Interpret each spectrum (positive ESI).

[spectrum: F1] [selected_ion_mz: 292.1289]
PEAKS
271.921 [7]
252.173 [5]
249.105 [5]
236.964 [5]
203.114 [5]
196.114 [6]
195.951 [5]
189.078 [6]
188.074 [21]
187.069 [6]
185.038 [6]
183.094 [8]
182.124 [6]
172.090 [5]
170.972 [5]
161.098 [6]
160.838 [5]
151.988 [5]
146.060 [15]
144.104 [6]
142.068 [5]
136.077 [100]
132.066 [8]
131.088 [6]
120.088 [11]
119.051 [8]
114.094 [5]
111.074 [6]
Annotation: Fragments: 146.060 C9H8NO+, 136.077 C8H10NO+, 132.066 C5H10NO3+, 119.051 C8H7O+. Tentative composition C14H18N3O4+. Eluted at 91 s.

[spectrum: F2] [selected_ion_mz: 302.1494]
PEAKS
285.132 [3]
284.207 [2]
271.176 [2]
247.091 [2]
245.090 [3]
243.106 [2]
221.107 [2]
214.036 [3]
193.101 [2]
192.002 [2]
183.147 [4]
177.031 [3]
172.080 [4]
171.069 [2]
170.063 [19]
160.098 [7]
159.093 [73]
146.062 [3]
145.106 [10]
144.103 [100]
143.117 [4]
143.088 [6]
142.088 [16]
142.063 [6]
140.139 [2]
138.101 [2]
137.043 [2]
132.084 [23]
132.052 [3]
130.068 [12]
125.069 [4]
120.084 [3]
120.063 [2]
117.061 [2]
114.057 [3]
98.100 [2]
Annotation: Ion C16H20N3O3+, likely [M+H]+ of C16H19N3O3; structure open. A better scan would help confirm this. Eluted at 164 s.
Possible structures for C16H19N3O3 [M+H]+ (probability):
  trp-pro, NC(Cc1c[nH]c2ccccc12)C(=O)N1CCCC1C(=O)O 0.16
  prolyltryptophan, O=C(O)C(Cc1c[nH]c2ccccc12)NC(=O)C1CCCN1 0.04
  NC(Cc1cc2ccccc2[nH]1)C(=O)N1CCCC1C(=O)O 0.03
  none of these 0.77

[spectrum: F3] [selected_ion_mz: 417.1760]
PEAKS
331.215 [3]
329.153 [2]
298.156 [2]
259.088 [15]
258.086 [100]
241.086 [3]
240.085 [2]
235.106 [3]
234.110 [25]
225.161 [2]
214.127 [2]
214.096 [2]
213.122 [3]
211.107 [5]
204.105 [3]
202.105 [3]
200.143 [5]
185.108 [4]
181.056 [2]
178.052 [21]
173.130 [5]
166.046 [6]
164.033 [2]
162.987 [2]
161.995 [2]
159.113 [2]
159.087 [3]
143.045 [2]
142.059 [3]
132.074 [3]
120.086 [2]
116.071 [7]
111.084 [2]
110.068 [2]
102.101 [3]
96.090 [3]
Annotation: Tentative composition C20H25N4O6+. Eluted at 177 s.

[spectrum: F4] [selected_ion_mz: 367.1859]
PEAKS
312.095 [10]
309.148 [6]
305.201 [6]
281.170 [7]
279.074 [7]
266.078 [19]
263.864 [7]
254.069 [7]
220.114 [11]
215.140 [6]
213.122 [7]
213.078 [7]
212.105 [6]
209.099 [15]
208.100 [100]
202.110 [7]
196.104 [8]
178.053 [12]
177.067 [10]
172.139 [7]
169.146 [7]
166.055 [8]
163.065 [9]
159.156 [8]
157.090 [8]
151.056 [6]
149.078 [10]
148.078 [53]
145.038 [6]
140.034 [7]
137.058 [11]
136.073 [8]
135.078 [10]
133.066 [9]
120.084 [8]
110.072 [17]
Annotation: Tentative composition C18H27N2O6+. A better scan would help confirm this. Some main peaks are unassigned, so the spectrum may be mixed. Eluted at 179 s.

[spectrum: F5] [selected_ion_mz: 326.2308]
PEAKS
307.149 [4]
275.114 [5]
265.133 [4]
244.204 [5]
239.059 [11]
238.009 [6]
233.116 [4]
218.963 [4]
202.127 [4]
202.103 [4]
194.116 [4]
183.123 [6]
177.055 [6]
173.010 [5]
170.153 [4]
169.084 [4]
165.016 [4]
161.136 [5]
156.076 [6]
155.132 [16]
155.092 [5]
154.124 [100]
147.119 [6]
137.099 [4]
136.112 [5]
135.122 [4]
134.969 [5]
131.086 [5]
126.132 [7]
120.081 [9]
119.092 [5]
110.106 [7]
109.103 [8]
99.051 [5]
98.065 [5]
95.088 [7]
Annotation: Main product ions: 154.124 C9H16NO+, 120.081 C8H10N+. Tentative composition C18H32NO4+. Eluted at 223 s.

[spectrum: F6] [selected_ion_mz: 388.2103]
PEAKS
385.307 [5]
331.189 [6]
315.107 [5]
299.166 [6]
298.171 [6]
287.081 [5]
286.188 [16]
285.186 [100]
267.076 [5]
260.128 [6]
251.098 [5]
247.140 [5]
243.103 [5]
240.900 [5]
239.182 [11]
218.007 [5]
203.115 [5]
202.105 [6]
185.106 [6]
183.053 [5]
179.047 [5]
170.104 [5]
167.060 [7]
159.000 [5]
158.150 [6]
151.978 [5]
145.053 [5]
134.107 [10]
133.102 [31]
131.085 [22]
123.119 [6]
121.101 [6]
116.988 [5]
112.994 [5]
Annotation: Tentative composition C22H30NO5+. Eluted at 275 s.

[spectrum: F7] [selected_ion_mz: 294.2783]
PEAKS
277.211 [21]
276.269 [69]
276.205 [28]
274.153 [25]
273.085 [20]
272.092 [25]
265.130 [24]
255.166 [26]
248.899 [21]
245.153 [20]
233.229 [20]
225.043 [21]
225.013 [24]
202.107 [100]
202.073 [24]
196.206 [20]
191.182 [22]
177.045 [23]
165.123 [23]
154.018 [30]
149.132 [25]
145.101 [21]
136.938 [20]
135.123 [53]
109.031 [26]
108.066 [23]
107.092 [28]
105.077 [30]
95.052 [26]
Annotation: Losses from the precursor: H2O to 276.269. Tentative composition C19H36NO+. Eluted at 340 s.

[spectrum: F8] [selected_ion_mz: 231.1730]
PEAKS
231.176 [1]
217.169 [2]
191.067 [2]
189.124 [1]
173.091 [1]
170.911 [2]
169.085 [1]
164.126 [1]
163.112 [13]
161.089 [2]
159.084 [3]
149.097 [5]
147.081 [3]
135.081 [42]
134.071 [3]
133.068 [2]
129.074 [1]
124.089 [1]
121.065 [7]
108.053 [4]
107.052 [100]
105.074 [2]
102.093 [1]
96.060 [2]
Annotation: Losses from the precursor: C5H8 to 163.112. Tentative composition C16H23O+. A better scan would help confirm this. Some main peaks are unassigned, so the spectrum may be mixed. Eluted at 376 s.

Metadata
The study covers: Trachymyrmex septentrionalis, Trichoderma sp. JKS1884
Acquired on: maXis
Study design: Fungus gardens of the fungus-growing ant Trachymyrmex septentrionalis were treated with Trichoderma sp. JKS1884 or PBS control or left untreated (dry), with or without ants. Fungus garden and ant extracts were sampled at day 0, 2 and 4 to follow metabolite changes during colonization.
Time: day 2
Material: fungus garden
Treatment: PBS control
Extract: dichloromethane:methanol 2:1
Dataset: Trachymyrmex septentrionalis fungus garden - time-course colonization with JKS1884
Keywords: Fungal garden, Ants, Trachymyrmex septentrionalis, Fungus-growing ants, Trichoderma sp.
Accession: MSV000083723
